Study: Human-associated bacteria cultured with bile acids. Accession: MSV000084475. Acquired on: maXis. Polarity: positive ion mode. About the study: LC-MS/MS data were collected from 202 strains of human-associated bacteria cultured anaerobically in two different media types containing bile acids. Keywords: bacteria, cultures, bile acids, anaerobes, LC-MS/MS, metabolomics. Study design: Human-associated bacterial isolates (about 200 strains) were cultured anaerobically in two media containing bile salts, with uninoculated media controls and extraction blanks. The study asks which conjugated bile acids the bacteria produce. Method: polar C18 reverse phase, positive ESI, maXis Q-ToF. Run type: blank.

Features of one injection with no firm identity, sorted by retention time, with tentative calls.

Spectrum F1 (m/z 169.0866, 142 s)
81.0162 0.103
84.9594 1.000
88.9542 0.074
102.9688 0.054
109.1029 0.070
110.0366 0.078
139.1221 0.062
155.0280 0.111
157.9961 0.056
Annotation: Best ion formula, uncertain: C9H13O3+. Possibly formed in the source. Much of the strong signal is not assigned to this ion.

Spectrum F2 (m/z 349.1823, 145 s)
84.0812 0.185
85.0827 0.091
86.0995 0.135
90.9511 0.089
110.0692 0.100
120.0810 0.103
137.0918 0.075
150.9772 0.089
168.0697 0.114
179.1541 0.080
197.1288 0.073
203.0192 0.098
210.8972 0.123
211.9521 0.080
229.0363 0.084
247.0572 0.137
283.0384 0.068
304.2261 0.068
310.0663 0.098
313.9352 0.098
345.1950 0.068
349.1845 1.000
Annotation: Best ion formula, uncertain: C18H23F2N4O+. This scan alone may not settle the call.

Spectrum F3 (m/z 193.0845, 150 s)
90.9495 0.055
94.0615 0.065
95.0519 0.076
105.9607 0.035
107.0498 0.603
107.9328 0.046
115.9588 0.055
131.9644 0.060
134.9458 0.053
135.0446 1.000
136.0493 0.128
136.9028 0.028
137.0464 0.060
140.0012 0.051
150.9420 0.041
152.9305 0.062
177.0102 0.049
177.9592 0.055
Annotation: Best ion formula, uncertain: C9H14NaO3+. This scan alone may not settle the call.

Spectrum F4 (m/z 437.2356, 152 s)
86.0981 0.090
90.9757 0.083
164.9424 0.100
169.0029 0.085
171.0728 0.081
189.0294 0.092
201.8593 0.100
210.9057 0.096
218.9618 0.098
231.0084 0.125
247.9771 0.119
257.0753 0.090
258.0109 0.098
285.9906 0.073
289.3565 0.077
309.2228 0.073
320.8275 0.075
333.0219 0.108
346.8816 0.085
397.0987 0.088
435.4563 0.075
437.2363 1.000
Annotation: Best ion formula, uncertain: C19H34N4NaO6+. This ion alone may not settle the call.

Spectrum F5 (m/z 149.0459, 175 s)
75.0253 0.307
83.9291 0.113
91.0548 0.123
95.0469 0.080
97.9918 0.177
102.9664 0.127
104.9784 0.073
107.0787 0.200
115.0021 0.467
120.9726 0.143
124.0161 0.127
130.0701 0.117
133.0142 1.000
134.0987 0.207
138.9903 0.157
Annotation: Best ion formula, uncertain: C6H13S2+. This scan alone may not settle the call. Much of the strong signal is not assigned to this ion.

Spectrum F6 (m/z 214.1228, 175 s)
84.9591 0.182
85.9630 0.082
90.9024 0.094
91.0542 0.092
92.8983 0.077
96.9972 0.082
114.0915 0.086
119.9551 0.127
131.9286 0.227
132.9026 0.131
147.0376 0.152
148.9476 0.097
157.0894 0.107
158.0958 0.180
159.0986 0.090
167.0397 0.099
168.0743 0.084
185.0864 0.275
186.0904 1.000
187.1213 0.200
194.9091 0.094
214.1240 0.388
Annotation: Ion C14H16NO+, likely [M+H]+ of C14H15NO; structure open.

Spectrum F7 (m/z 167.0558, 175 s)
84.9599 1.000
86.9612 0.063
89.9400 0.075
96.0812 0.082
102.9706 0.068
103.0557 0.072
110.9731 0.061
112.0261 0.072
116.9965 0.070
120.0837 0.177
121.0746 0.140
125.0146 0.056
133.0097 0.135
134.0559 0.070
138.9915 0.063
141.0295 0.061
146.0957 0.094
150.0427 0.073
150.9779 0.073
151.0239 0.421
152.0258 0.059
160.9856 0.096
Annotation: Best ion formula, uncertain: C5H11O6+. This scan alone may not settle the call. Much of the strong signal is not assigned to this ion.

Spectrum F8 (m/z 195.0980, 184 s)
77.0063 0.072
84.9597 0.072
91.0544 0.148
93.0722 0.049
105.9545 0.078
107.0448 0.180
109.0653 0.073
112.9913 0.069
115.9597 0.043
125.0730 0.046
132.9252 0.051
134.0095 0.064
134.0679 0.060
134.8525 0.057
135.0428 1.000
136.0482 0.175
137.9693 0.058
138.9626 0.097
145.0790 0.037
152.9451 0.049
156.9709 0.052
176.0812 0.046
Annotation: No confident match or formula.

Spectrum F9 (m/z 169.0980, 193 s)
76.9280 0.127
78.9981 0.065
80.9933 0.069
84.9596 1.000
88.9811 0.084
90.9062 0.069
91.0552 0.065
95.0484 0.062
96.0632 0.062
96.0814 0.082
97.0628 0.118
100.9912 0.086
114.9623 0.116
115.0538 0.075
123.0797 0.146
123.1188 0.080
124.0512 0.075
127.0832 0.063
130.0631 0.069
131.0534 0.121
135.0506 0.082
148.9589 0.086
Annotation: Best ion formula, uncertain: C8H13N2O2+. This scan alone may not settle the call. Much of the strong signal is not assigned to this ion.

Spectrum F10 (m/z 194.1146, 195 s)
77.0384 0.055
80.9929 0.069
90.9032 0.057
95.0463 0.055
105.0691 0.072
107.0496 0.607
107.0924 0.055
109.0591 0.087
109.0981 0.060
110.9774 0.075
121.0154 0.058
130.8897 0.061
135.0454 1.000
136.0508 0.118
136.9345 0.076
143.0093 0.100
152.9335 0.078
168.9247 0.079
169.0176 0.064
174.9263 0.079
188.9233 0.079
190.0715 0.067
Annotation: Unknown.

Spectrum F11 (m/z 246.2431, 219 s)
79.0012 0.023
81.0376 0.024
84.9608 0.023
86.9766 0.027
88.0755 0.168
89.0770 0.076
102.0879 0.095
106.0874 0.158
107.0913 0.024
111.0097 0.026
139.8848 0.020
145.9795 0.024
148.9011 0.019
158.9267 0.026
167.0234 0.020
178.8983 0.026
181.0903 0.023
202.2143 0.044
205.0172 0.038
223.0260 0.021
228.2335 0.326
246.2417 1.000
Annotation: The ion is C14H32NO2+. This scan alone may not settle the call. Confidence 0.96.
Annotated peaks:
- 246.2417: C14H32NO2+ (precursor)
- 228.2335: C14H30NO+ (loss of H2O)

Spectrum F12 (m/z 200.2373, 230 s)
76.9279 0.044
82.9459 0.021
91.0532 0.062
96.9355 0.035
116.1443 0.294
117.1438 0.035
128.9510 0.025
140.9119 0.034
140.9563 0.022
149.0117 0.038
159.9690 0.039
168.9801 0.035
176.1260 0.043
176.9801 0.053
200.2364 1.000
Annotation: Best ion formula, uncertain: C13H30N+.

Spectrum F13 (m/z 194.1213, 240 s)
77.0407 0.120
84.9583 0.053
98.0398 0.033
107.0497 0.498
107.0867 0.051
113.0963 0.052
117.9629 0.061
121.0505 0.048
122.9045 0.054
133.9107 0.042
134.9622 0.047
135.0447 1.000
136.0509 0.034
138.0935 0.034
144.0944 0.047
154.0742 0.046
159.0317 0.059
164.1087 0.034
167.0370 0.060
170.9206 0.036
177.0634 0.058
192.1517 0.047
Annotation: No annotation.

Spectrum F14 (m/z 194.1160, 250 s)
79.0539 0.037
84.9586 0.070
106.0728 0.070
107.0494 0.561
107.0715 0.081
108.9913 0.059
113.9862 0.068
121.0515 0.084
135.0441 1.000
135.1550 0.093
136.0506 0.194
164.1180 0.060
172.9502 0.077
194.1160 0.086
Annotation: By mass alone: 164.1180 C9H14N3+, 107.0494 C7H7O+.

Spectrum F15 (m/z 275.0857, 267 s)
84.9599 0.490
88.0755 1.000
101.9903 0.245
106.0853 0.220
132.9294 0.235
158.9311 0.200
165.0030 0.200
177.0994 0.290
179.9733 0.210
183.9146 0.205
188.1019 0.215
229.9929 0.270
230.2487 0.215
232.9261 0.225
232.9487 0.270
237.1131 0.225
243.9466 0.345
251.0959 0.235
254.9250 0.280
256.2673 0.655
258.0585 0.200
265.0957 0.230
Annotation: Precursor loses NH3 to 258.0585. By mass alone: 106.0853 C4H12NO2+, 88.0755 C4H10NO+.

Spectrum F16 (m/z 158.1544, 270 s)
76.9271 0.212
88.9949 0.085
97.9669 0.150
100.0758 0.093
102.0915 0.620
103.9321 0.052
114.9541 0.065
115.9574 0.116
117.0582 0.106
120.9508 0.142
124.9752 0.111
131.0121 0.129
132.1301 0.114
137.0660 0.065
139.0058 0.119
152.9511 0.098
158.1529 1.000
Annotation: Best ion formula, uncertain: C9H20NO+.

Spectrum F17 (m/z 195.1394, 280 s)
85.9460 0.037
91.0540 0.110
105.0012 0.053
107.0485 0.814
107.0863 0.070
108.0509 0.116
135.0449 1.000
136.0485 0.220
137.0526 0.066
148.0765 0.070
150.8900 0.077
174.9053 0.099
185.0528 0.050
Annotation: By mass alone: 107.0863 C8H11+, 91.0540 C7H7+.

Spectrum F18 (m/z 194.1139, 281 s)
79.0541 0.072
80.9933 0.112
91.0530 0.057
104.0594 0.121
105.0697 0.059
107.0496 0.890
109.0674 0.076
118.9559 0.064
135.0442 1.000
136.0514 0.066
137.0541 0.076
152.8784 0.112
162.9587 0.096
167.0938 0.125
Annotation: No annotation.

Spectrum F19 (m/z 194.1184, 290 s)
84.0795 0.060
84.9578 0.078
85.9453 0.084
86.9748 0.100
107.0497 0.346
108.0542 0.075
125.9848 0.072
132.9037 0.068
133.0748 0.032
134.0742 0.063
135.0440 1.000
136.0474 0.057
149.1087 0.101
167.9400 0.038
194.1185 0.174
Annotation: The ion is C11H16NO2+. This scan alone may not settle the call. Confidence 0.97.
Annotated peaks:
- 194.1185: C11H16NO2+ (precursor)
- 135.0440: C8H7O2+ (loss of C3H9N)
- 107.0497: C7H7O+ (loss of C4H9NO)

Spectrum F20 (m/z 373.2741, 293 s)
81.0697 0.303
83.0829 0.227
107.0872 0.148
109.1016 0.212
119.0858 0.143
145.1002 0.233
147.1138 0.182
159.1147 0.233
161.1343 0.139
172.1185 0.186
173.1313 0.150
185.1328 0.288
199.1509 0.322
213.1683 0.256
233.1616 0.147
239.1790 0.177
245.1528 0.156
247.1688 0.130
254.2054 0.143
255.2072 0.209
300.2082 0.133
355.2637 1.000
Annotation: The ion is C24H37O3+.

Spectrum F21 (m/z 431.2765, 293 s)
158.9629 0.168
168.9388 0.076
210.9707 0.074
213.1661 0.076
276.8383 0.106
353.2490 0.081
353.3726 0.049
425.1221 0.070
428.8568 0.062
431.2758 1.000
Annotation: The ion is C24H40NaO5+. This scan alone may not settle the call.

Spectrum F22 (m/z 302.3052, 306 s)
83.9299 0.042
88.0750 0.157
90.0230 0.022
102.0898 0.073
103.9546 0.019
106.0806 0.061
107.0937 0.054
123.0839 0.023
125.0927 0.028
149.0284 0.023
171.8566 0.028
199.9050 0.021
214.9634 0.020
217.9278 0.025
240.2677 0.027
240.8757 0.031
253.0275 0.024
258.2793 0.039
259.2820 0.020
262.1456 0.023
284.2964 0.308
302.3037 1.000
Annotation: Best ion formula, uncertain: C18H40NO2+. Confidence 0.85.
Possible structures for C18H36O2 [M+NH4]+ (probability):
- stearic acid, CCCCCCCCCCCCCCCCCC(=O)O, p=0.30
- none of these, p=0.70
Annotated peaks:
- 302.3037: C18H40NO2+ (precursor)
- 284.2964: C18H38NO+ (loss of H2O)
- 258.2793: C16H36NO+ (loss of C2H4O)
- 240.2677: C16H34N+ (loss of C2H6O2)
- 88.0750: C4H10NO+
